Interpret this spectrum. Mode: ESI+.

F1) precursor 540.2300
70.066 = 49% C4H8N+
72.081 = 47% C4H10N+
74.060 = 6% C3H8NO+
84.045 = 25% C4H6NO+
84.081 = 9% C5H10N+
86.097 = 22% C5H12N+
91.926 = 5%
102.055 = 19% C4H8NO2+
110.071 = 9% C5H8N3+
118.087 = 9% C5H12NO2+
120.081 = 17% C8H10N+
129.102 = 10%
136.076 = 100% C8H10NO+
137.079 = 8%
141.067 = 5%
148.060 = 10%
156.077 = 6% C6H10N3O2+
183.113 = 20% C9H15N2O2+
229.118 = 32% C10H17N2O4+
230.119 = 5%
247.129 = 7% C10H19N2O5+
265.119 = 37% C13H17N2O4+
293.114 = 30%
298.102 = 6% C10H17N3NaO6+
327.166 = 8%
362.807 = 5%
463.017 = 5%
540.235 = 24%
Call: Tentative composition C21H35N5NaO10+. Another ion of the same compound would help confirm this. Confidence 0.63. RT 1.5 min.

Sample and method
Source: Mus musculus
MS platform: Q Exactive
Sample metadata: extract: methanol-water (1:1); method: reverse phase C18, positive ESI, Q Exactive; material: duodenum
Data set: ABX 3D Mouse Plates 1-16
Keywords: 3DMouse
